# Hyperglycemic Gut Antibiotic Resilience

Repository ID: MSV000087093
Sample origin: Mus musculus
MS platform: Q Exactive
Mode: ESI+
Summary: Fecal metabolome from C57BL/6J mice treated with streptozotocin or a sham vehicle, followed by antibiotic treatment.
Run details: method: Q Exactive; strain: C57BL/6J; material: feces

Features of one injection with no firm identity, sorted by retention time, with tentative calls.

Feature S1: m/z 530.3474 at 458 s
57.0701=99 C4H9+
78.8796=49
79.0540=58 C6H7+
81.0330=56 C5H5O+
81.0698=88 C6H9+
85.0647=123 C5H9O+
91.0541=197 C7H7+
109.0648=84 C7H9O+
111.0805=81 C7H11O+
133.1011=999 C10H13+
149.0961=256 C10H13O+
153.0909=92 C9H13O2+
171.1014=203 C9H15O3+
189.1119=158 C9H17O4+
313.2724=62 C19H37O3+
338.3357=58
394.1539=63
Which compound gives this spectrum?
C31H48NO6+; most likely C31H44O6 as [M+NH4]+. No structure assigned.

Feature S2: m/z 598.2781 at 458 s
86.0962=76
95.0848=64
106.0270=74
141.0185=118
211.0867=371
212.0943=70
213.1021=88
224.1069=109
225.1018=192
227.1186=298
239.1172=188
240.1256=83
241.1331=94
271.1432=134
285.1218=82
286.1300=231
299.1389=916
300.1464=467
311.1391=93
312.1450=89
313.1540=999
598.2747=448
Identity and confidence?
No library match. No formula scored well. Fragments with one fitting formula: 141.0185 C6H5O4+, 95.0848 C7H11+, 86.0962 C5H12N+.

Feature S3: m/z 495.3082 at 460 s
57.0337=91 C3H5O+
57.0700=95 C4H9+
67.0543=126 C5H7+
70.0649=51
71.0857=60 C5H11+
81.0696=130 C6H9+
83.0852=62 C6H11+
95.0854=109 C7H11+
97.1009=55 C7H13+
98.9841=999 H4O4P+
104.1068=143
107.0847=59 C8H11+
155.0102=969 C3H8O5P+
173.0207=178 C3H10O6P+
184.0732=102 C9H12O4+•
196.2334=49
229.0475=188 C6H14O7P+
278.9306=58
341.3040=114 C21H41O3+
428.4588=61
457.2905=51 C21H46O8P+ (C3H2 lost)
What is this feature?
C24H48O8P+; most likely C24H47O8P as [M+H]+. No structure assigned.

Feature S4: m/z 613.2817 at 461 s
93.0698=75 C7H9+
95.0853=84 C7H11+
105.0700=97 C8H9+
119.0855=91 C9H11+
126.0219=644 C2H8NO3S+
133.1009=82 C10H13+
145.1012=105 C11H13+
157.1006=100 C12H13+
159.1168=109 C12H15+
183.1167=75 C14H15+
185.1320=87 C14H17+
199.1475=116 C15H19+
208.0633=129 C7H14NO4S+
209.1321=174
213.1635=116 C16H21+
227.1429=138 C16H19O+
319.2415=202
337.2517=264
462.2664=999
480.2765=521
498.2886=380 C23H48NO6S2+
516.2974=188 C26H46NO7S+ (H3NO3S lost)
Annotation?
Tentatively 3-Sulfocholyltaurine, CC(CCC(=O)NCCS(=O)(=O)O)C1CCC2C3C(O)CC4CC(OS(=O)(=O)O)CCC4(C)C3CC(O)C12C or a related isomer (C26H45NO10S2, [M+NH4]+).
Ranked candidates for C26H45NO10S2 [M+NH4]+: 3-Sulfocholyltaurine, CC(CCC(=O)NCCS(=O)(=O)O)C1CCC2C3C(O)CC4CC(OS(=O)(=O)O)CCC4(C)C3CC(O)C12C (0.26) | CC(CCC(=O)NCCS(=O)(=O)O)C1CCC2C3C(OS(=O)(=O)O)CC4CC(O)CCC4(C)C3CC(O)C12C (0.16) | not listed (0.58)

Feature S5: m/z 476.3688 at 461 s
55.0544=118 C4H7+
57.0701=69 C4H9+
60.0446=378 C2H6NO+
69.0698=155 C5H9+
71.0854=116 C5H11+
81.0699=108 C6H9+
83.0854=106 C6H11+
84.0445=61 C4H6NO+
88.0394=81 C3H6NO2+
95.0852=191 C7H11+
97.1009=69 C7H13+
106.0497=999 C3H8NO3+
111.1165=75 C8H15+
116.0340=226 C4H6NO3+
145.0607=772 C5H9N2O3+
163.0711=119 C5H11N2O4+
222.7686=75
280.2632=86 C18H34NO+
298.2739=151 C18H36NO2+
326.2681=958 C19H36NO3+
395.2866=93
413.3000=869 C22H41N2O5+ (C2H9NO lost)
What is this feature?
C24H50N3O6+; most likely C24H46N2O6 as [M+NH4]+. No structure assigned.

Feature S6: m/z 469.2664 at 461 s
55.9713=53
57.0336=67 C3H5O+
95.0854=76 C7H11+
98.9840=410
155.0106=428
284.0760=64
367.8215=68
469.2667=999 C23H43NaO6P+ (precursor)
Annotation?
Ion formula probably C23H43NaO6P+. This ion alone may not settle the call.

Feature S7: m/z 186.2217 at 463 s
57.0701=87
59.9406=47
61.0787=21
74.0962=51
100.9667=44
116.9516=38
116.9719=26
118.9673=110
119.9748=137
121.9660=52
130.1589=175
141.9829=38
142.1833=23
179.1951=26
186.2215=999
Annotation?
Composition C12H28N+; not identified further.

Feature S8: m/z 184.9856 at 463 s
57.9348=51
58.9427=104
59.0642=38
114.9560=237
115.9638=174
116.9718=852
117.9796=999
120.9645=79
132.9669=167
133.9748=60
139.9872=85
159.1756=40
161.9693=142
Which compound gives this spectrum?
Reads as inorganic or metal-containing ion.
